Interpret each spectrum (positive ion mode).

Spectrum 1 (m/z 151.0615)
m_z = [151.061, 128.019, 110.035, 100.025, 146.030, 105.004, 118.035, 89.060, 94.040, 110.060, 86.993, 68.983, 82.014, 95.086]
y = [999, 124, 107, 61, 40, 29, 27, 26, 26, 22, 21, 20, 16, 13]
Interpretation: Ion formula C6H7N4O+; adduct and structure open. Eluted at 4.7 min.

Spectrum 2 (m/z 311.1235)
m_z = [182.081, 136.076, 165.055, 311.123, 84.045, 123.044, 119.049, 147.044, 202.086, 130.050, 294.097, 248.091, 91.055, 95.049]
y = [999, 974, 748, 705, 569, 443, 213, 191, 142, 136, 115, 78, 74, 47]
ann = ["C9H12NO3+", "C8H10NO+ tyrosine immonium", "C9H9O3+", "precursor", "C4H6NO+", "C7H7O2+", "C8H7O+", "C9H7O2+", "C12H12NO2+", "C5H8NO3+", "", "", "C7H7+ benzyl/tropylium", "C6H7O+"]
Interpretation: [M+H]+ of C14H18N2O6, probably Glutamyltyrosine, NC(CCC(=O)NC(Cc1ccc(O)cc1)C(=O)O)C(=O)O. Likely class: Carboxylic acids and derivatives. Confidence 0.90. Eluted at 4.8 min.
Structure candidates for C14H18N2O6 [M+H]+, most likely first: Glutamyltyrosine, NC(CCC(=O)NC(Cc1ccc(O)cc1)C(=O)O)C(=O)O 0.90 | not listed 0.10

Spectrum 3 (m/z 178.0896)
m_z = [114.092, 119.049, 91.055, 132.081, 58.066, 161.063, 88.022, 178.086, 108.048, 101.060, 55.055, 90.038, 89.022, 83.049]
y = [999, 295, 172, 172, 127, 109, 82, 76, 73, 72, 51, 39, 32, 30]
ann = ["C6H12NO+ (loss of CH4OS)", "", "C7H7+ (loss of H9NO2S)", "", "C3H8N+", "C7H13O2S+ (loss of NH3)", "C3H6NS+ (loss of C4H10O2)", "", "C3H10NOS+ (loss of C4H6O)", "C5H9O2+ (loss of C2H7NS)", "C4H7+", "", "", ""]
Interpretation: Ion C7H16NO2S+, likely [M+H]+ of C7H15NO2S; structure open. A better scan would help confirm this. Confidence 0.91. Eluted at 4.9 min.

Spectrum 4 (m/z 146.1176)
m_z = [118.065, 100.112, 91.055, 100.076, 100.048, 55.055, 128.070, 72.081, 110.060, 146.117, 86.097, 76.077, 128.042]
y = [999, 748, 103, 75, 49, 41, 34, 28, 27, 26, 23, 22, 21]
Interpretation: Ion formula C7H16NO2+; adduct and structure open. Eluted at 5.0 min.

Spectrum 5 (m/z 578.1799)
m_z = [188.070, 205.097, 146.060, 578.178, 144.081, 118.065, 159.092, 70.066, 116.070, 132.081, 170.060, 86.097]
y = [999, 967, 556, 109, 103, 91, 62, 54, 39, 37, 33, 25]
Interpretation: Low-mass fragments fit 118.065 C8H8N+, 70.066 C4H8N+. Formula: undetermined. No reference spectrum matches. Eluted at 5.0 min.

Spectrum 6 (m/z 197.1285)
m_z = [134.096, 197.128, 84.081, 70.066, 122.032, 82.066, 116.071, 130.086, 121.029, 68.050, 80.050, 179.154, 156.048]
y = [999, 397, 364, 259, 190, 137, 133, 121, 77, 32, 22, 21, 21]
ann = ["C9H12N+ (loss of CH5NO2)", "precursor", "C5H10N+", "C4H8N+", "", "C5H8N+", "C5H10NO2+ (loss of C5H7N)", "C6H12NO2+ (loss of C4H5N)", "", "", "", "", ""]
Interpretation: [M+H]+ of C10H16N2O2; best candidate, uncertain: alpha-Amino-1H-pyrrole-1-hexanoic acid, NC(CCCCn1cccc1)C(=O)O. Likely class: Carboxylic acids and derivatives. Confidence 0.67. Eluted at 5.1 min.
Structure candidates for C10H16N2O2 [M+H]+, most likely first: alpha-Amino-1H-pyrrole-1-hexanoic acid, NC(CCCCn1cccc1)C(=O)O 0.67 | not listed 0.33

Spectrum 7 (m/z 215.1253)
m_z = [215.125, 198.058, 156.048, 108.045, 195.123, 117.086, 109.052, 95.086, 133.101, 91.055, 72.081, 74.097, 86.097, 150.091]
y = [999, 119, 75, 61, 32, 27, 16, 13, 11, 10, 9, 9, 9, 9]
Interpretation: Ion formula C9H20NaO4+; adduct and structure open. Another ion of the same compound would help confirm this. Eluted at 5.2 min.

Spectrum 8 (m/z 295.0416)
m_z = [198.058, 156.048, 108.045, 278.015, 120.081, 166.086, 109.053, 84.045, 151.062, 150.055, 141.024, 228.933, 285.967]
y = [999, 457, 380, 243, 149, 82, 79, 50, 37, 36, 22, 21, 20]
ann = ["C9H12NO2S+ (loss of H3NO3S)", "C7H10NOS+", "C6H6NO+", "", "C8H10N+", "", "", "C4H6NO+", "", "", "", "", ""]
Interpretation: [M+NH4]+ of C9H11NO5S2; best candidate, uncertain: 3-(methylthio)acetaminophen sulfate, CSc1cc(NC(C)=O)ccc1OS(=O)(=O)O. Likely class: Organic sulfuric acids and derivatives. Confidence 0.67. Eluted at 5.2 min.
Structure candidates for C9H11NO5S2 [M+NH4]+, most likely first: 3-(methylthio)acetaminophen sulfate, CSc1cc(NC(C)=O)ccc1OS(=O)(=O)O 0.67 | not listed 0.33

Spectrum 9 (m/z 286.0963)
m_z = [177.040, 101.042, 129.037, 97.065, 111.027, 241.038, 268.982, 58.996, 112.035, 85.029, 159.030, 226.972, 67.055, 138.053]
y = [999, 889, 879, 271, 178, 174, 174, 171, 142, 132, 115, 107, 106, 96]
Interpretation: Low-mass fragments fit 97.065 C6H9O+, 85.029 C4H5O2+, 67.055 C5H7+. Formula: undetermined. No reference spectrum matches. Eluted at 5.3 min.

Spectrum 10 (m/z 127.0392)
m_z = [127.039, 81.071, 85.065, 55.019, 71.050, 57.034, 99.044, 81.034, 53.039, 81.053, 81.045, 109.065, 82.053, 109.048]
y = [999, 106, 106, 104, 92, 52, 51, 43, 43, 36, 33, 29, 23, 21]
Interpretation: Ion formula C6H7O3+; adduct and structure open. Eluted at 5.4 min.

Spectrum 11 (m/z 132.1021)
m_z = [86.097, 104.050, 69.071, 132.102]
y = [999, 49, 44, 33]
ann = ["C5H12N+ (loss of CH2O2)", "", "C5H9+ (loss of CH5NO2)", "precursor"]
Interpretation: [M+H]+ of C6H13NO2; a weak lead is Isoleucine, CCC(C)C(N)C(=O)O or something close to it. Likely class: Carboxylic acids and derivatives. Confidence 0.53. Eluted at 5.4 min.
Structure candidates for C6H13NO2 [M+H]+, most likely first: Isoleucine, CCC(C)C(N)C(=O)O 0.53 | Leucine, CC(C)CC(N)C(=O)O 0.09 | Norleucine, CCCCC(N)C(=O)O 0.03 | not listed 0.35

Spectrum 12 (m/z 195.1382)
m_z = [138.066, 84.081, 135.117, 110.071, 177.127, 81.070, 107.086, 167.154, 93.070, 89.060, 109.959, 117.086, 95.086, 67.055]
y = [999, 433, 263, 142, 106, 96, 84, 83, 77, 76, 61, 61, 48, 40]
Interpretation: Precursor loses H2O to 177.127, C2H4O2 to 135.117. Low-mass fragments fit 107.086 C8H11+, 93.070 C7H9+, 89.060 C4H9O2+, 81.070 C6H9+. Formula: undetermined. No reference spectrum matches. Eluted at 5.4 min.

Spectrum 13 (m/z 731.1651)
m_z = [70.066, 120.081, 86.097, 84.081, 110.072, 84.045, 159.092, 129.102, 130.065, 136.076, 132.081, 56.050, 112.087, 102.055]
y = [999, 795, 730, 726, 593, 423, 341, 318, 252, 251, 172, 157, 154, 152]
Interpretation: Low-mass fragments fit 136.076 C8H10NO+, 132.081 C9H10N+, 130.065 C9H8N+, 129.102 C6H13N2O+, 120.081 C8H10N+, 112.087 C5H10N3+, 110.072 C5H8N3+, 102.055 C4H8NO2+, 86.097 C5H12N+, 84.081 C5H10N+, 84.045 C4H6NO+. Often a marker: 136.076 (tyrosine immonium), 130.065 (indole methylene), 120.081 (phenylalanine immonium); isomers are possible. Formula: undetermined. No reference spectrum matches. Eluted at 5.5 min.

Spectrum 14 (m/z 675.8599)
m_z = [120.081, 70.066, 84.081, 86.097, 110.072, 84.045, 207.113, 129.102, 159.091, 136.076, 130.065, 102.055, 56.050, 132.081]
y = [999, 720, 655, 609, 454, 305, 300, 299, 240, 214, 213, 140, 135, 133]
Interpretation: Low-mass fragments fit 136.076 C8H10NO+, 132.081 C9H10N+, 130.065 C9H8N+, 129.102 C6H13N2O+, 120.081 C8H10N+, 110.072 C5H8N3+, 102.055 C4H8NO2+, 86.097 C5H12N+, 84.081 C5H10N+, 84.045 C4H6NO+. Often a marker: 136.076 (tyrosine immonium), 130.065 (indole methylene), 120.081 (phenylalanine immonium); isomers are possible. Formula: undetermined. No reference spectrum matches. Eluted at 5.5 min.

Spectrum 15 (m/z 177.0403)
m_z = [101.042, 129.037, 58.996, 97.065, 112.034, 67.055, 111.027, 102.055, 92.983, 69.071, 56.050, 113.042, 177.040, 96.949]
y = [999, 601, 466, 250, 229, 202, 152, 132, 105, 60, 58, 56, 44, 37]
ann = ["C5H9S+ (loss of C2H4OS)", "C6H9OS+ (loss of CH4S)", "C2H3S+", "C6H9O+ (loss of CH4S2)", "", "C5H7+", "C6H7S+ (loss of CH6OS)", "", "C2H5S2+ (loss of C5H8O)", "C5H9+", "", "C6H9S+ (loss of CH4OS)", "precursor", ""]
Interpretation: Best ion formula, uncertain: C7H13OS2+. Confidence 0.53. Eluted at 5.6 min.

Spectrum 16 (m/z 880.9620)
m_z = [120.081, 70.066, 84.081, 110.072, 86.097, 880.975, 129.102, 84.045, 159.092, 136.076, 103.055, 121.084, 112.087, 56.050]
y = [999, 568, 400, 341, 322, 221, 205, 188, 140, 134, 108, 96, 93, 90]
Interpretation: Low-mass fragments fit 159.092 C10H11N2+, 136.076 C8H10NO+, 129.102 C6H13N2O+, 120.081 C8H10N+, 112.087 C5H10N3+, 110.072 C5H8N3+, 103.055 C8H7+, 86.097 C5H12N+, 84.081 C5H10N+, 84.045 C4H6NO+. Often a marker: 120.081 (phenylalanine immonium), 110.072 (histidine immonium), 86.097 (leucine or isoleucine immonium); isomers are possible. Formula: undetermined. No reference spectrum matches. Eluted at 5.6 min.

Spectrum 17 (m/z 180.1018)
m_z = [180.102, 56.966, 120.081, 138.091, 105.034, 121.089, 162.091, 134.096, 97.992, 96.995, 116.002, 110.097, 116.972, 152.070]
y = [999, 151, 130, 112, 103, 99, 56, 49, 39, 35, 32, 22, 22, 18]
ann = ["precursor", "", "C8H10N+ (loss of C2H4O2)", "C8H12NO+ (loss of C2H2O)", "C7H5O+ (loss of C3H9NO)", "C8H11N+•", "C10H12NO+ (loss of H2O)", "C9H12N+ (loss of CH2O2)", "", "", "", "C7H12N+ (loss of C3H2O2)", "", "C8H10NO2+ (loss of C2H4)"]
Interpretation: Ion formula C10H14NO2+; adduct and structure open. Confidence 0.99. Eluted at 5.7 min.

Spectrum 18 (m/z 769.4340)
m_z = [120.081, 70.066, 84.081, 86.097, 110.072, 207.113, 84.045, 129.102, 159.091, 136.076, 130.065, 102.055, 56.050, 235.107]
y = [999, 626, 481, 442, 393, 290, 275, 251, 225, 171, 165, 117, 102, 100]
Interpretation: Low-mass fragments fit 136.076 C8H10NO+, 130.065 C9H8N+, 129.102 C6H13N2O+, 120.081 C8H10N+, 110.072 C5H8N3+, 102.055 C4H8NO2+, 86.097 C5H12N+, 84.081 C5H10N+, 84.045 C4H6NO+, 70.066 C4H8N+. Often a marker: 136.076 (tyrosine immonium), 130.065 (indole methylene), 120.081 (phenylalanine immonium); isomers are possible. Formula: undetermined. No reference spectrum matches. Eluted at 5.8 min.

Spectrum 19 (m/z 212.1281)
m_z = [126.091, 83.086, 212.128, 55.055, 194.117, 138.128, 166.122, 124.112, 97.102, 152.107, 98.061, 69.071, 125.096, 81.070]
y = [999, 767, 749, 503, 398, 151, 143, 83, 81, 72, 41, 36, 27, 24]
ann = ["C7H12NO+ (loss of C4H6O2)", "C6H11+", "precursor", "C4H7+", "C11H16NO2+ (loss of H2O)", "C9H16N+ (loss of C2H2O3)", "C10H16NO+ (loss of CH2O2)", "C8H14N+ (loss of C3H4O3)", "C7H13+", "C9H14NO+ (loss of C2H4O2)", "C5H8NO+", "", "", ""]
Interpretation: Ion C11H18NO3+, likely [M+H]+ of C11H17NO3; structure open. Confidence 0.86. Eluted at 6.0 min.

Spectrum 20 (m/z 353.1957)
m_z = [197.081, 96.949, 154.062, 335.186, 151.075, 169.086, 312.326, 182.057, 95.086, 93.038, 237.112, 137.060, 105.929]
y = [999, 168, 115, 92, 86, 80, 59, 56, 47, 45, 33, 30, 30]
ann = ["C10H13O4+", "", "C8H10O3+•", "C19H27O5+ (loss of H2O)", "C9H11O2+", "C9H13O3+", "", "", "C7H11+", "", "", "", ""]
Interpretation: Ion C19H29O6+, likely [M+H]+ of C19H28O6; structure open. Confidence 0.89. Eluted at 6.0 min.
Structure candidates for C19H28O6 [M+H]+, most likely first: COC1=C(OC)C(=O)C(CCCCCCCCCC(=O)O)=C(C)C1=O 0.48 | not listed 0.52

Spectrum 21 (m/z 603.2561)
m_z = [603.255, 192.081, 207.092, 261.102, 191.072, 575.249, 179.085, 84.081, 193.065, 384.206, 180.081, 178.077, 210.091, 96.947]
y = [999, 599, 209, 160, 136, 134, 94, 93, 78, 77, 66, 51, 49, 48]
ann = ["precursor", "C14H10N+", "C14H11N2+", "C15H11N5+•", "", "", "C14H11+", "C5H10N+", "C14H9O+", "C22H28N2O4+•", "C13H10N+", "", "", ""]
Interpretation: Best ion formula, uncertain: C31H35N6O7+. Confidence 0.68. Eluted at 6.0 min.
Structure candidates for C31H34N6O7 [M+H]+, most likely first: CCCCC1=NC2(CC=CC2)C(=O)N1Cc1ccc(-c2ccccc2-c2nnn(C3OC(C(=O)O)C(O)C(O)C3O)n2)cc1 (in silico) 0.10 | O=C(O)C1OC(n2nnc(-c3ccccc3-c3ccc(CN4C(=O)C5(CCCC5)N=C4CC4CC4)cc3)n2)C(O)C(O)C1O (in silico) 0.04 | not listed 0.86

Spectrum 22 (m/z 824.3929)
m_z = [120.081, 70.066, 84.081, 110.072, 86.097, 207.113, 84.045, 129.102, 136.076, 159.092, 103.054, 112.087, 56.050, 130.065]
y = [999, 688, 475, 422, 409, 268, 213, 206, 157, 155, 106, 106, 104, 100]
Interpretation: Low-mass fragments fit 136.076 C8H10NO+, 129.102 C6H13N2O+, 120.081 C8H10N+, 112.087 C5H10N3+, 110.072 C5H8N3+, 103.054 C8H7+, 86.097 C5H12N+, 84.081 C5H10N+, 84.045 C4H6NO+, 70.066 C4H8N+. Often a marker: 136.076 (tyrosine immonium), 120.081 (phenylalanine immonium), 110.072 (histidine immonium); isomers are possible. Formula: undetermined. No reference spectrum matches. Eluted at 6.2 min.

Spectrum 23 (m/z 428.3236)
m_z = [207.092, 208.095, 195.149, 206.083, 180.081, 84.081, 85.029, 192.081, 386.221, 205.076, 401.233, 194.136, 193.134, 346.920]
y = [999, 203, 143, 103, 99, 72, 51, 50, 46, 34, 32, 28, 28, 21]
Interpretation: Low-mass fragments fit 85.029 C4H5O2+, 84.081 C5H10N+. Formula: undetermined. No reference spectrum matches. Eluted at 6.4 min.

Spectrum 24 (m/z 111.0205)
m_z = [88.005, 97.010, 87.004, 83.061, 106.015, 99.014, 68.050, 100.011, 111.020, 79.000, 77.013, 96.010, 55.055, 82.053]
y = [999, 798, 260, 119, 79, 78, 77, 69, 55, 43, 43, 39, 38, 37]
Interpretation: Formula: undetermined. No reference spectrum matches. Eluted at 6.5 min.

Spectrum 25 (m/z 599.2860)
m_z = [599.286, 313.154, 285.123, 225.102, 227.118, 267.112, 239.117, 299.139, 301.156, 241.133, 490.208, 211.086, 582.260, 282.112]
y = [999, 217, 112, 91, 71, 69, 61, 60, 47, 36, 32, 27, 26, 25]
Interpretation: Ion C34H39N4O6+, likely [M+H]+ of C34H38N4O6; structure open. Eluted at 6.6 min.

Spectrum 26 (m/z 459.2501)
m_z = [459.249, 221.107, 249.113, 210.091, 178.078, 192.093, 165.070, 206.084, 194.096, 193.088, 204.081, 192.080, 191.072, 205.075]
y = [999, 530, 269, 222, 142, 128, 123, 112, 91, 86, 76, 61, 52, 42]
ann = ["precursor", "", "", "", "C14H10+•", "C15H12+•", "C13H9+", "C14H10N2+•", "C14H12N+", "C14H11N+•", "C15H10N+", "", "", ""]
Interpretation: Ion formula C26H31N6O2+; adduct and structure open. Confidence 0.92. Eluted at 6.8 min.

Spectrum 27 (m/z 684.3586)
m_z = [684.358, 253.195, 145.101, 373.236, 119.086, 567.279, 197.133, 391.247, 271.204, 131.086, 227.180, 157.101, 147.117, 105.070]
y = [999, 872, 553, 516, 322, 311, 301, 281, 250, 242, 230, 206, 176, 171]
ann = ["precursor", "", "C11H13+", "", "C9H11+", "", "C15H17+", "", "", "C10H11+", "C17H23+", "C12H13+", "C11H15+", "C8H9+"]
Interpretation: Ion C34H54NO13+, likely [M+NH4]+ of C34H50O13; structure open. Confidence 0.88. Eluted at 6.8 min.

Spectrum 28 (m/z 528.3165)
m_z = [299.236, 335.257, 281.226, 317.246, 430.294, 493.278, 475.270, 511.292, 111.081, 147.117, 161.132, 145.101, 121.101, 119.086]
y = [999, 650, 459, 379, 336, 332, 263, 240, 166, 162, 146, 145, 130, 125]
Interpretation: Ion C27H46NO9+, likely [M+NH4]+ of C27H42O9; structure open. Eluted at 7.0 min.

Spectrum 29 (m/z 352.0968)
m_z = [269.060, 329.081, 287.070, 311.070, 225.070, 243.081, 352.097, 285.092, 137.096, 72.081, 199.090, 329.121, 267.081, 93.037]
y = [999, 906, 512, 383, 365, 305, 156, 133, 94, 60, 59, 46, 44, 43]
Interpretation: Low-mass fragments fit 137.096 C9H13O+, 72.081 C4H10N+. Formula: undetermined. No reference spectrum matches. Eluted at 7.0 min.

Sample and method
Source: Homo sapiens
Study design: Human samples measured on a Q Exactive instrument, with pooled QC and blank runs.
Run details: method: Q Exactive
Study: data grenoble-08-06-2020-blabla
Tags: chu
